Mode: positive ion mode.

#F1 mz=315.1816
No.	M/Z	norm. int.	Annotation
1	84.0416	150
2	84.0815	328	C5H10N+
3	86.0978	558	C5H12N+
4	110.0737	225
5	113.0340	133	C4H5N2O2+
6	116.0726	222
7	123.0661	192	C5H7N4+ (C12H16O2 lost)
8	130.0652	999	C9H8N+ (C8H15N3O2 lost)
9	132.1008	133
10	145.0602	128
11	149.1041	192	C4H13N4O2+ (C13H10 lost)
12	154.9093	116
13	155.1211	143
14	169.0993	474
15	170.0572	118
16	176.1055	121	C9H12N4+•
17	187.1316	131
18	191.0162	141
19	196.9080	116
20	199.1301	123
21	201.1287	254	C14H17O+ (C3H6N4O lost)
22	209.0898	136
23	222.0957	118
24	225.1434	131
25	255.1449	143
26	270.1535	225
27	280.0927	118
28	298.1547	121	C17H20N3O2+ (NH3 lost)
-> Best ion formula, uncertain: C17H23N4O2+. This scan alone may not settle the call. Estimated probability 0.73. Observed at 100 s.

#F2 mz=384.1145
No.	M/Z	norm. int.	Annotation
1	84.0454	72	C4H6NO+
2	84.0780	69
3	116.0716	146	C5H10NO2+
4	129.0975	96
5	133.0783	96
6	136.0607	92	C4H10NO4+
7	138.1047	91
8	140.0792	70
9	148.0644	107	C8H8N2O+•
10	152.0553	64	C4H10NO5+
11	162.0778	295	C7H8N5+
12	180.0796	83
13	188.0561	299
14	197.1286	64
15	206.0664	252
16	211.1494	66
17	233.9499	74
18	234.0570	148
19	243.9756	72
20	251.1173	70
21	252.0715	999
22	253.0716	85
23	255.8142	73
24	256.1400	68
25	281.1752	65
26	286.1497	207
27	310.0791	69	C11H12N5O6+ (C3H6O2 lost)
28	318.0886	80
-> Tentatively S-N6-succinyladenosine, O=C(O)CC(Nc1ncnc2c1ncn2C1OC(CO)C(O)C1O)C(=O)O (C14H17N5O8, [M+H]+). Estimated probability 0.51. Observed at 107 s.
Structure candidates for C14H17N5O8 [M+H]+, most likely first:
S-N6-succinyladenosine, O=C(O)CC(Nc1ncnc2c1ncn2C1OC(CO)C(O)C1O)C(=O)O: 51%
none of these: 49%

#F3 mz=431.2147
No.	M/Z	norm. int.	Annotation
1	85.0311	72
2	87.0334	108
3	91.0522	72
4	105.0692	79	C8H9+
5	120.0811	245	C8H10N+
6	129.1032	50	C6H13N2O+
7	130.0674	59
8	131.0545	145
9	141.0655	46	C6H9N2O2+
10	141.1029	71	C7H13N2O+
11	143.0792	94
12	143.1170	69
13	144.0816	141	C10H10N+
14	162.0878	86	C5H12N3O3+
15	198.0917	84	C13H12NO+
16	216.1013	173
17	234.1129	655	C13H16NO3+ (C5H15N3O5 lost)
18	235.1153	51
19	244.0985	120
20	252.1257	106	C16H16N2O+•
21	262.1087	312
22	263.1037	158
23	269.1289	50	C16H17N2O2+ (C2H14N2O6 lost)
24	280.1186	999	C14H18NO5+ (C4H13N3O3 lost)
25	281.1208	110
26	318.1361	49	C17H20NO5+ (CH11N3O3 lost)
27	366.1567	116
28	412.1698	54
-> Likely formula C18H30N4O8 ([M+H]+, ion C18H31N4O8+). This scan alone may not settle the call. Estimated probability 0.73. Observed at 100 s.
Structure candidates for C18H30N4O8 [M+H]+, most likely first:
CCC(C)C(N)C(=O)N1CC(O)CC1C(=O)NCC(=O)NC(CCC(=O)O)C(=O)O (in silico): 11%
CC(C)CC(N)C(=O)N1CC(O)CC1C(=O)NCC(=O)NC(CCC(=O)O)C(=O)O (in silico): 3%
none of these: 86%

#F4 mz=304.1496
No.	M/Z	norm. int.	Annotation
1	86.0971	999	C5H12N+
2	104.0533	103
3	112.0745	100
4	121.0656	114	C8H9O+ (C4H13N3O5 lost)
5	128.0490	121	C9H6N+ (C3H16N2O6 lost)
6	129.1037	208	C6H13N2O+ (C6H9NO5 lost)
7	130.9961	103
8	132.1004	260
9	136.0771	121	C8H10NO+ (C4H12N2O5 lost)
10	143.1213	160
11	144.0479	110
12	144.1226	114
13	145.0621	201	C5H9N2O3+ (C7H13NO3 lost)
14	147.1203	146
15	173.0549	157	C6H9N2O4+ (C6H13NO2 lost)
16	188.0387	103
17	199.1062	103
18	203.1171	112
19	208.0983	196	C11H14NO3+ (CH8N2O3 lost)
20	217.9908	128
21	226.9734	125
22	234.0798	105
23	236.1051	105	C11H14N3O3+ (CH8O3 lost)
24	240.1333	176	C11H18N3O3+ (CH2O2 + H2O lost)
25	244.9591	103
26	287.1240	123	C12H19N2O6+ (NH3 lost)
27	294.0525	141
28	302.1964	144
-> Best ion formula, uncertain: C12H22N3O6+. This scan alone may not settle the call. Estimated probability 0.88. Observed at 111 s.
Structure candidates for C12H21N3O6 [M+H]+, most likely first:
Asp-Gly-Leu, CC(C)CC(NC(=O)CNC(=O)C(N)CC(=O)O)C(=O)O: 11%
Asp-Gly-Ile, CCC(C)C(NC(=O)CNC(=O)C(N)CC(=O)O)C(=O)O: 7%
Gly-Asp-Leu, CC(C)CC(NC(=O)C(CC(=O)O)NC(=O)CN)C(=O)O: 7%
Leu-Gly-Asp, CC(C)CC(N)C(=O)NCC(=O)NC(CC(=O)O)C(=O)O: 4%
none of these: 71%

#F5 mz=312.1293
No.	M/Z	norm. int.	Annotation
1	80.0490	69	C5H6N+
2	85.0838	96
3	86.0671	58
4	95.0609	58	C5H7N2+
5	98.0626	60
6	98.0985	67
7	110.0698	102
8	112.0797	98
9	114.0542	67
10	122.0954	69
11	130.0618	66	C4H8N3O2+ (C8H10N2O3 lost)
12	137.0866	73
13	141.1017	72	C7H13N2O+ (C5H5N3O4 lost)
14	146.0364	63
15	153.0397	73
16	165.1141	92	C8H13N4+ (C4H5NO5 lost)
17	180.0889	999	C7H10N5O+ (C5H8O4 lost)
18	181.0838	141	C8H11N3O2+•
19	183.1035	66
20	195.1533	66
21	197.0453	72
22	211.1119	118
23	223.0072	83
24	223.0554	80
25	243.0448	73
26	248.9099	87
27	291.1104	84
28	291.9029	72
-> Likely formula C12H17N5O5 ([M+H]+, ion C12H18N5O5+). This scan alone may not settle the call. Estimated probability 0.73. Observed at 108 s.
Structure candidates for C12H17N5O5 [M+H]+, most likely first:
N2,N2-Dimethylguanosine, CN(C)c1nc2c(ncn2C2OC(CO)C(O)C2O)c(=O)[nH]1: 40%
none of these: 60%

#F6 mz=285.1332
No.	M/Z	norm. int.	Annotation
1	82.0523	144
2	83.0618	111	C4H7N2+
3	84.0842	97
4	94.0674	117
5	98.9853	93
6	110.0716	999	C5H8N3+ (C10H9NO2 lost)
7	111.0714	119
8	113.0042	122
9	114.0923	93	C6H12NO+ (C9H5N3O lost)
10	114.9671	91
11	116.0711	340	C5H10NO2+ (C10H7N3 lost)
12	120.0769	163	C3H10N3O2+ (C12H7N lost)
13	121.0854	99
14	123.0714	91
15	130.0890	113
16	133.1018	111	C10H13+ (C5H4N4O2 lost)
17	141.1090	107
18	142.9819	95
19	143.1175	309
20	171.1137	163
21	176.0744	150
22	178.0965	91
23	192.0653	99
24	199.1062	99
25	211.0257	117
26	256.9068	101
27	257.1398	410	C14H17N4O+ (CO lost)
28	258.1406	136
-> Best ion formula, uncertain: C15H17N4O2+. This scan alone may not settle the call. Estimated probability 0.81. Observed at 113 s.
Structure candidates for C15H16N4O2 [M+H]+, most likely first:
CYCLO(-HIS-PHE), O=C1NC(Cc2cnc[nH]2)C(=O)NC1Cc1ccccc1: 28%
none of these: 72%

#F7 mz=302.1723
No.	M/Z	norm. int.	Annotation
1	80.0596	97
2	86.0607	441	C4H8NO+
3	86.0967	875	C5H12N+
4	87.1015	93
5	109.0503	100	C3H9O4+ (C10H15N3O lost)
6	120.0786	95
7	121.0757	129	C7H9N2+ (C6H15NO5 lost)
8	132.0656	999	C5H10NO3+ (C8H14N2O2 lost)
9	132.1006	171
10	136.0798	221
11	143.1181	562	C7H15N2O+ (C6H9NO4 lost)
12	143.9936	155	C4H2NO5+ (C9H22N2 lost)
13	145.0603	102	C5H9N2O3+ (C8H15NO2 lost)
14	154.1181	109
15	158.1197	323
16	159.1123	111	C7H15N2O2+ (C6H9NO3 lost)
17	167.0506	117
18	176.0818	213
19	178.0934	137
20	198.0872	115	C8H12N3O3+ (C5H12O2 lost)
21	218.8696	95
22	219.9928	93
23	222.0434	109
24	228.0287	126
25	238.9259	137
26	240.1374	93
27	256.1498	104
28	271.0690	106
-> Best ion formula, uncertain: C13H24N3O5+. Estimated probability 0.53. Observed at 104 s.
Structure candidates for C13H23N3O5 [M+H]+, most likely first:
CC(C)CC(NC(=O)CN)C(=O)N1CC(O)CC1C(=O)O: 22%
none of these: 78%

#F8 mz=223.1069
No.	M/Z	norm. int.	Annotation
1	84.9594	113
2	93.0753	62
3	107.0552	60
4	110.0736	48
5	113.9672	32
6	118.9139	36
7	119.0489	71	C8H7O+ (C3H8N2O2 lost)
8	119.0978	88
9	119.9969	47
10	120.0822	999	C8H10N+ (C3H5NO3 lost)
11	121.0863	97
12	124.0665	44
13	130.0668	105
14	131.0473	94
15	136.0413	45
16	136.9358	52
17	141.9565	50
18	142.9648	65
19	149.0573	54
20	164.9493	40
21	166.0854	63
22	174.9887	98
23	177.1010	52
24	185.1275	39
25	197.0907	45
-> Likely formula C11H14N2O3 ([M+H]+, ion C11H15N2O3+). Likely class: Carboxylic acids and derivatives. Estimated probability 0.84. Observed at 109 s.
Structure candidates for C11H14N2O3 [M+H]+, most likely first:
Glycyl-phenylalanine, NCC(=O)NC(Cc1ccccc1)C(=O)O: 26%
none of these: 74%

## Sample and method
Species: Prevotella histicola
Acquired on: maXis
Preparation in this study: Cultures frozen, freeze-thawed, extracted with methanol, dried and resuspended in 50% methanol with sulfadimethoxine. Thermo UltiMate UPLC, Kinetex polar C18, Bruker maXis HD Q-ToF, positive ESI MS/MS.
Sample metadata: medium: fecal culture medium with bile salts; extract: methanol; strain: Prevotella histicola F0411; method: polar C18 reverse phase, positive ESI, maXis Q-ToF; time: 72 h anaerobic incubation; material: bacterial culture
Project: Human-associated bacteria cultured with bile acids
